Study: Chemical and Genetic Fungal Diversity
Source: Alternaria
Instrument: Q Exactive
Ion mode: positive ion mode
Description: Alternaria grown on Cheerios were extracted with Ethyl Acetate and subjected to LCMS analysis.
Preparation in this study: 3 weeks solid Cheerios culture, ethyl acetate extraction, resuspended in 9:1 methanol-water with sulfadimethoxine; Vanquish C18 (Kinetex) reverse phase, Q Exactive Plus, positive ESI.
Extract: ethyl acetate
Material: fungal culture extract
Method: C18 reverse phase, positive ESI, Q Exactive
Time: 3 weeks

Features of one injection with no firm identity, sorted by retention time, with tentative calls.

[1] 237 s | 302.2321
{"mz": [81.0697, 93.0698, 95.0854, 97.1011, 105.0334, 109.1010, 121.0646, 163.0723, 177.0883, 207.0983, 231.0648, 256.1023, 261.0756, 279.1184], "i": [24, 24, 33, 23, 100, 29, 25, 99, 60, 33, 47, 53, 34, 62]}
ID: Ion formula probably C16H32NO4+. (p = 0.66).
Assigned peaks: m/z 81.0697 C6H9+; m/z 93.0698 C7H9+; m/z 95.0854 C7H11+; m/z 97.1011 C7H13+; m/z 105.0334 C7H5O+ (C9H27NO3 lost); m/z 109.1010 C8H13+ (C8H19NO4 lost); m/z 121.0646 C8H9O+ (C8H23NO3 lost)

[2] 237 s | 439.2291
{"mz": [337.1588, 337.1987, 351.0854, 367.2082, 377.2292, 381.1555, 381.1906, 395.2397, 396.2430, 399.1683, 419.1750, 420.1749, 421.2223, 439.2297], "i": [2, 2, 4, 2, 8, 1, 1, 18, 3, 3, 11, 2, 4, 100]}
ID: Ion formula probably C21H36NaO8+. This ion alone may not settle the call.

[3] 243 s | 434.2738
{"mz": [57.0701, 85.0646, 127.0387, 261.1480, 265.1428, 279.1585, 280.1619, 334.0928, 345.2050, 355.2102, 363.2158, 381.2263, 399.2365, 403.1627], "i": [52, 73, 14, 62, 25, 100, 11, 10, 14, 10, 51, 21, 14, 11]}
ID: Ion formula probably C21H40NO8+. This ion alone may not settle the call. (p = 0.84).
Assigned peaks: m/z 57.0701 C4H9+; m/z 85.0646 C5H9O+; m/z 127.0387 C6H7O3+; m/z 345.2050 C21H29O4+ (H11NO4 lost); m/z 355.2102 C19H31O6+ (C2H9NO2 lost); m/z 363.2158 C21H31O5+ (H9NO3 lost); m/z 381.2263 C21H33O6+ (2 H2O + NH3 lost); m/z 399.2365 C21H35O7+ (H2O + NH3 lost)

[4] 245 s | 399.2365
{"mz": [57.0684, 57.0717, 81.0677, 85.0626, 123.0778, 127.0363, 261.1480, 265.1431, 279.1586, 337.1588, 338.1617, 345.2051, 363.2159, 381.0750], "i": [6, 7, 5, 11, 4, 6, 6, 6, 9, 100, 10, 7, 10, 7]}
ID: Ion C21H35O7+, likely [M+H]+ of C21H34O7; structure open. Much of the strong signal is not assigned to this ion.

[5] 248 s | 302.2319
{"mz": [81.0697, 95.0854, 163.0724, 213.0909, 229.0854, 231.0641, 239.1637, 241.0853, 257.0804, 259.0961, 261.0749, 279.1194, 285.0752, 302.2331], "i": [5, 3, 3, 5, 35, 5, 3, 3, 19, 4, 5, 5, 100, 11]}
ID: Ion formula probably C16H32NO4+. A better scan would help confirm this. Much of the strong signal is not assigned to this ion.

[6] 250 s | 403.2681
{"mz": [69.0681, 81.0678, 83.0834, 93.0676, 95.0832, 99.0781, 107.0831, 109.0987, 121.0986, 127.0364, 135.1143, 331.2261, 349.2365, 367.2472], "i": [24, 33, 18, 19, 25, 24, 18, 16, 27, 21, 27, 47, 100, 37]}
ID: Mass differences fit 2 H2O to 367.2472, 3 H2O to 349.2365.

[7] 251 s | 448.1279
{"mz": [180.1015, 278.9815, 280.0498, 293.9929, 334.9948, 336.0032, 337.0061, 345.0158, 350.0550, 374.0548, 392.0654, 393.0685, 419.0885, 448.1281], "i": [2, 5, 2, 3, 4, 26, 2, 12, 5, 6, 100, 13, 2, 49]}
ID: Reads as metal adduct ion. (p = 0.50)

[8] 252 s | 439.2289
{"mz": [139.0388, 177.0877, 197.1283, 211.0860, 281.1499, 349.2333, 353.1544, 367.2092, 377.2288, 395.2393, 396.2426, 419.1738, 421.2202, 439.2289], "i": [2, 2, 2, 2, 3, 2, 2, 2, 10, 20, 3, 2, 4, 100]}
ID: Ion C21H36NaO8+, likely [M+Na]+ of C21H36O8; structure open. (p = 0.87).
Assigned peaks: m/z 139.0388 C7H7O3+; m/z 177.0877 C9H14NaO2+; m/z 349.2333 C19H34NaO4+ (C2H2O4 lost); m/z 367.2092 C18H32NaO6+ (C3H4O2 lost); m/z 377.2288 C20H34NaO5+ (CH2O3 lost); m/z 395.2393 C20H36NaO6+ (CO2 lost); m/z 421.2202 C21H34NaO7+ (H2O lost); m/z 439.2289 C21H36NaO8+ (precursor)

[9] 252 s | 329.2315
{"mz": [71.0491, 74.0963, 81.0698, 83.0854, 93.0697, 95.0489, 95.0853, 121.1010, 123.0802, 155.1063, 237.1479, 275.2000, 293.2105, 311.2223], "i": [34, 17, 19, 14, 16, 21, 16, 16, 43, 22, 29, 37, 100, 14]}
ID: Ion C18H33O5+, likely [M+H]+ of C18H32O5; structure open. (p = 0.84).
Assigned peaks: m/z 71.0491 C4H7O+; m/z 81.0698 C6H9+; m/z 83.0854 C6H11+; m/z 93.0697 C7H9+; m/z 95.0489 C6H7O+; m/z 95.0853 C7H11+; m/z 123.0802 C8H11O+; m/z 155.1063 C9H15O2+ (C9H18O3 lost); m/z 275.2000 C18H27O2+ (3 H2O lost); m/z 293.2105 C18H29O3+ (2 H2O lost)

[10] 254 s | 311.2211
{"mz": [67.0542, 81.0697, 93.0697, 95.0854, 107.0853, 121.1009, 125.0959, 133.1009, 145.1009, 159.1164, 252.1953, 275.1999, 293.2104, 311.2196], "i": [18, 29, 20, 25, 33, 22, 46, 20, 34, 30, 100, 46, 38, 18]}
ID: Composition C18H31O4+; not identified further. (p = 0.99).
Assigned peaks: m/z 67.0542 C5H7+; m/z 81.0697 C6H9+; m/z 93.0697 C7H9+; m/z 95.0854 C7H11+; m/z 107.0853 C8H11+; m/z 125.0959 C8H13O+ (C10H18O3 lost); m/z 133.1009 C10H13+ (C8H18O4 lost); m/z 145.1009 C11H13+ (C7H18O4 lost); m/z 159.1164 C12H15+ (C6H16O4 lost); m/z 275.1999 C18H27O2+ (2 H2O lost); m/z 293.2104 C18H29O3+ (H2O lost); m/z 311.2196 C18H31O4+ (precursor)

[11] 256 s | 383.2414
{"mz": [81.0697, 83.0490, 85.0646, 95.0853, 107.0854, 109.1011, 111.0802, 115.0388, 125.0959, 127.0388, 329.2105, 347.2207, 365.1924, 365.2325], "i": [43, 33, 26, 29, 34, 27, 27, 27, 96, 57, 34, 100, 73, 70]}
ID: Ion C21H35O6+, likely [M+H]+ of C21H34O6; structure open. (p = 0.82).
Assigned peaks: m/z 81.0697 C6H9+; m/z 83.0490 C5H7O+; m/z 85.0646 C5H9O+; m/z 95.0853 C7H11+; m/z 107.0854 C8H11+; m/z 109.1011 C8H13+; m/z 111.0802 C7H11O+; m/z 115.0388 C5H7O3+; m/z 125.0959 C8H13O+; m/z 127.0388 C6H7O3+; m/z 329.2105 C21H29O3+ (3 H2O lost); m/z 347.2207 C21H31O4+ (2 H2O lost); m/z 365.2325 C21H33O5+ (H2O lost)

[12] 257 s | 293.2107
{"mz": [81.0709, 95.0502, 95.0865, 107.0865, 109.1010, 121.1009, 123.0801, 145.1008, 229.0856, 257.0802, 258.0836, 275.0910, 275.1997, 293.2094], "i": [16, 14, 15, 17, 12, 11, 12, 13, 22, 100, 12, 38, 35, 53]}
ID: Composition C18H29O3+; not identified further.

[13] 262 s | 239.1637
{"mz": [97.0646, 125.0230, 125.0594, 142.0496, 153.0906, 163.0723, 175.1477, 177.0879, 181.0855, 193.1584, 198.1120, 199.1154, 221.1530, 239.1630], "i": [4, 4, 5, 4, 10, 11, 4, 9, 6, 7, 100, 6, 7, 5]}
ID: Ion formula probably C14H23O3+. Much of the strong signal is not assigned to this ion.

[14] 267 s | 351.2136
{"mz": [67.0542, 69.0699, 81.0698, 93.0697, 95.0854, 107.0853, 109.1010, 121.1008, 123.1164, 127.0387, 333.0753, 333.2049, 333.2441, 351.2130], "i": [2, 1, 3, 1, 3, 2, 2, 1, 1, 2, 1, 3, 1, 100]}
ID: Ion C18H32NaO5+, likely [M+Na]+ of C18H32O5; structure open. A better scan would help confirm this. (p = 0.86).
Assigned peaks: m/z 67.0542 C5H7+; m/z 69.0699 C5H9+; m/z 81.0698 C6H9+; m/z 93.0697 C7H9+; m/z 95.0854 C7H11+; m/z 107.0853 C8H11+; m/z 109.1010 C8H13+; m/z 123.1164 C9H15+; m/z 127.0387 C6H7O3+; m/z 351.2130 C18H32NaO5+ (precursor)

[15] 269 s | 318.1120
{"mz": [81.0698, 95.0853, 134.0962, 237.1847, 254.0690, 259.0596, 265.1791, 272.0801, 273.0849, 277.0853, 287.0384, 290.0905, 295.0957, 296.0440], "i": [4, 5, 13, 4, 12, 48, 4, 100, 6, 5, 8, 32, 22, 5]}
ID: Low-mass fragments fit 134.0962 C9H12N+, 95.0853 C7H11+.

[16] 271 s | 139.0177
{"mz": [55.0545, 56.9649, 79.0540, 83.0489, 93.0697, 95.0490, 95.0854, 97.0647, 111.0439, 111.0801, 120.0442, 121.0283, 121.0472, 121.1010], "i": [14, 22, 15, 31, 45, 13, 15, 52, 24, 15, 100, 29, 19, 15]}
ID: Likely calcium adduct ion: CaC4H7N2O+. A better scan would help confirm this. (p = 0.77)

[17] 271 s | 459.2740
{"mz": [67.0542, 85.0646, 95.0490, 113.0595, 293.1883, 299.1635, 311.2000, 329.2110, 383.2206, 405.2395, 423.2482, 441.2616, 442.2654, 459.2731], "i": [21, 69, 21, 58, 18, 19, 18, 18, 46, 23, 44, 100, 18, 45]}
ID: Ion C27H39O6+, likely [M+H]+ of C27H38O6; structure open. (p = 0.70).
Assigned peaks: m/z 67.0542 C5H7+; m/z 85.0646 C5H9O+; m/z 95.0490 C6H7O+; m/z 113.0595 C6H9O2+; m/z 293.1883 C21H25O+ (C6H14O5 lost); m/z 299.1635 C19H23O3+ (C8H16O3 lost); m/z 311.2000 C21H27O2+ (C6H12O4 lost); m/z 329.2110 C21H29O3+ (C6H10O3 lost); m/z 383.2206 C24H31O4+ (C3H8O2 lost); m/z 441.2616 C27H37O5+ (H2O lost); m/z 459.2731 C27H39O6+ (precursor)

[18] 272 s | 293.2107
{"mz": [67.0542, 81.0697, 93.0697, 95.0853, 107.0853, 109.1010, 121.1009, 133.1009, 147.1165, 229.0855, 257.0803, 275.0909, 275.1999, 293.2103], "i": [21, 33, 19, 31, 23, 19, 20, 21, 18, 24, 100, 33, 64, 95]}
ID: Composition C18H29O3+; not identified further. (p = 1.00).
Assigned peaks: m/z 67.0542 C5H7+; m/z 81.0697 C6H9+; m/z 93.0697 C7H9+; m/z 95.0853 C7H11+ (C11H18O3 lost); m/z 107.0853 C8H11+ (C10H18O3 lost); m/z 109.1010 C8H13+ (C10H16O3 lost); m/z 133.1009 C10H13+ (C8H16O3 lost); m/z 147.1165 C11H15+ (C7H14O3 lost); m/z 275.1999 C18H27O2+ (H2O lost); m/z 293.2103 C18H29O3+ (precursor)

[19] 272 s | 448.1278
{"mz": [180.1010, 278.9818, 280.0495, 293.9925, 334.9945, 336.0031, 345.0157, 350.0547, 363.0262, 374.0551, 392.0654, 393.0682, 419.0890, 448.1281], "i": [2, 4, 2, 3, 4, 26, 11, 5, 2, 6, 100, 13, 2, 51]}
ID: Reads as metal adduct ion. (p = 0.50)

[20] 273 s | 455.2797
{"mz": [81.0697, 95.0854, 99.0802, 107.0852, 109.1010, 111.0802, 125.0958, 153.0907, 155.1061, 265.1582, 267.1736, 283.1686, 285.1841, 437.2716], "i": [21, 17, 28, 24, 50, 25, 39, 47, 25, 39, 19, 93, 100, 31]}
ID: Composition C28H39O5+; not identified further. A better scan would help confirm this. (p = 0.93).
Assigned peaks: m/z 81.0697 C6H9+; m/z 95.0854 C7H11+; m/z 99.0802 C6H11O+; m/z 107.0852 C8H11+; m/z 109.1010 C8H13+; m/z 111.0802 C7H11O+; m/z 125.0958 C8H13O+; m/z 153.0907 C9H13O2+; m/z 155.1061 C9H15O2+; m/z 265.1582 C19H21O+ (C9H18O4 lost); m/z 267.1736 C19H23O+ (C9H16O4 lost); m/z 283.1686 C19H23O2+ (C9H16O3 lost); m/z 285.1841 C19H25O2+ (C9H14O3 lost)

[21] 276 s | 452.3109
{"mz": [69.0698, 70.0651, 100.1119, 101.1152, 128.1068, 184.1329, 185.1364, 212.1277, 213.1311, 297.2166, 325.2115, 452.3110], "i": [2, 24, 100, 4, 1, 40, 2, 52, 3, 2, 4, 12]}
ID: Ion C24H42N3O5+, likely [M+H]+ of C24H41N3O5; structure open. Likely class: Peptidomimetics. (p = 0.81).
Assigned peaks: m/z 70.0651 C4H8N+; m/z 100.1119 C6H14N+; m/z 184.1329 C10H18NO2+; m/z 212.1277 C11H18NO3+; m/z 452.3110 C24H42N3O5+ (precursor)

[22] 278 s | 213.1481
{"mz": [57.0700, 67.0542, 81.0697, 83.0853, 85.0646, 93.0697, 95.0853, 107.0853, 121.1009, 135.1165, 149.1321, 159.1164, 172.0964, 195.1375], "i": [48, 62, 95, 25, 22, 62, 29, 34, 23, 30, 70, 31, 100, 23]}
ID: Composition C12H21O3+; not identified further. (p = 1.00).
Assigned peaks: m/z 57.0700 C4H9+ (C8H12O3 lost); m/z 67.0542 C5H7+ (C7H14O3 lost); m/z 81.0697 C6H9+ (C6H12O3 lost); m/z 83.0853 C6H11+ (C6H10O3 lost); m/z 85.0646 C5H9O+ (C7H12O2 lost); m/z 93.0697 C7H9+ (C5H12O3 lost); m/z 95.0853 C7H11+ (C5H10O3 lost); m/z 107.0853 C8H11+ (C4H10O3 lost); m/z 135.1165 C10H15+ (C2H6O3 lost); m/z 149.1321 C11H17+ (CH2O2 + H2O lost); m/z 159.1164 C12H15+ (3 H2O lost); m/z 195.1375 C12H19O2+ (H2O lost)
Candidates for C12H22O4 [M+H-H2O]+, with the chance of each: 0.13 Dodecanedioic acid, O=C(O)CCCCCCCCCCC(=O)O; 0.87 other

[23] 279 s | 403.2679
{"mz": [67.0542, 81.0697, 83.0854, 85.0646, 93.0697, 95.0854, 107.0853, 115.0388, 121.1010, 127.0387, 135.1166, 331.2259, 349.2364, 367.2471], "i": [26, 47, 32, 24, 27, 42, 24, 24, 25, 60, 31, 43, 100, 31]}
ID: Ion C21H39O7+, likely [M+H]+ of C21H38O7; structure open. (p = 0.75).
Assigned peaks: m/z 67.0542 C5H7+; m/z 81.0697 C6H9+; m/z 83.0854 C6H11+; m/z 85.0646 C5H9O+; m/z 93.0697 C7H9+; m/z 95.0854 C7H11+; m/z 107.0853 C8H11+; m/z 115.0388 C5H7O3+; m/z 127.0387 C6H7O3+; m/z 135.1166 C10H15+; m/z 331.2259 C21H31O3+ (H8O4 lost); m/z 349.2364 C21H33O4+ (3 H2O lost); m/z 367.2471 C21H35O5+ (2 H2O lost)

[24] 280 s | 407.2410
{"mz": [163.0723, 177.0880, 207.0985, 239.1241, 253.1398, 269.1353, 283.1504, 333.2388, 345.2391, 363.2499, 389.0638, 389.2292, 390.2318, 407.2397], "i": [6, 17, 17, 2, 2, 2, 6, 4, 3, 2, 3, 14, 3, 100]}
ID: Composition C23H35O6+; not identified further. A better scan would help confirm this.

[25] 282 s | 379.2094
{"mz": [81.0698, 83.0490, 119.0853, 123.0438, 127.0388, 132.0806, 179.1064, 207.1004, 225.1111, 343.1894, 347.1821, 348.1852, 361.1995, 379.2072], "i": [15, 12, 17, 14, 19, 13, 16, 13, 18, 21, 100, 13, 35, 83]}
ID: Mass differences fit H2O to 361.1995, 2 H2O to 343.1894. Low-mass fragments fit 132.0806 C9H10N+, 127.0388 C6H7O3+, 123.0438 C7H7O2+, 119.0853 C9H11+, 83.0490 C5H7O+, 81.0698 C6H9+.

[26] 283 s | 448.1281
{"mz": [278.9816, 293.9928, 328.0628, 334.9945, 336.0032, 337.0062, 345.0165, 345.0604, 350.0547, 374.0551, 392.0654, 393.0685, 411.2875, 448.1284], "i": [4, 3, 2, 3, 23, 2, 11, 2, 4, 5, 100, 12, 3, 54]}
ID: Reads as metal adduct ion. (p = 0.50)

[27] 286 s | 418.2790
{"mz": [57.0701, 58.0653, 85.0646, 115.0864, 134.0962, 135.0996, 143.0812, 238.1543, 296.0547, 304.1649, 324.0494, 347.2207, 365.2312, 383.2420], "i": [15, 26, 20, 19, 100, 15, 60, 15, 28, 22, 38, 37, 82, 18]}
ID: Ion formula probably C21H40NO7+. (p = 0.78).
Assigned peaks: m/z 57.0701 C4H9+; m/z 85.0646 C5H9O+; m/z 347.2207 C21H31O4+ (H9NO3 lost); m/z 365.2312 C21H33O5+ (2 H2O + NH3 lost); m/z 383.2420 C21H35O6+ (H2O + NH3 lost)

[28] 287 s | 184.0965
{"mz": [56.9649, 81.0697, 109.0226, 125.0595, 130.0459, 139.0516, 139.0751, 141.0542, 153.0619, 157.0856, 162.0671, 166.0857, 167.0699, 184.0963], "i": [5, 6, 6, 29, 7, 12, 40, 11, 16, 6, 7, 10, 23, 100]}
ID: Ion C9H14NO3+, likely [M+H]+ of C9H13NO3; structure open. (p = 0.89).
Assigned peaks: m/z 81.0697 C6H9+ (C3H5NO3 lost); m/z 125.0595 C7H9O2+ (C2H5NO lost); m/z 139.0751 C8H11O2+ (CH3NO lost); m/z 141.0542 C7H9O3+ (C2H5N lost); m/z 157.0856 C8H13O3+ (HCN lost); m/z 166.0857 C9H12NO2+ (H2O lost); m/z 167.0699 C9H11O3+ (NH3 lost); m/z 184.0963 C9H14NO3+ (precursor)
Candidates for C9H13NO3 [M+H]+, with the chance of each: 0.19 3-Aipta, CC(=O)C1=C(O)C(C(C)C)NC1=O; 0.81 other

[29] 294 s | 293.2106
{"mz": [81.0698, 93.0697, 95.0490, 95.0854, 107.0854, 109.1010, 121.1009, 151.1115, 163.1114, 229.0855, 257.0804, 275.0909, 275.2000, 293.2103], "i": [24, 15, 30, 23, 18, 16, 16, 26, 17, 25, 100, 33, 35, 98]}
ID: Composition C18H29O3+; not identified further. (p = 0.98).
Assigned peaks: m/z 81.0698 C6H9+; m/z 93.0697 C7H9+; m/z 95.0490 C6H7O+ (C12H22O2 lost); m/z 95.0854 C7H11+ (C11H18O3 lost); m/z 107.0854 C8H11+ (C10H18O3 lost); m/z 109.1010 C8H13+ (C10H16O3 lost); m/z 151.1115 C10H15O+ (C8H14O2 lost); m/z 163.1114 C11H15O+ (C7H14O2 lost); m/z 275.2000 C18H27O2+ (H2O lost); m/z 293.2103 C18H29O3+ (precursor)
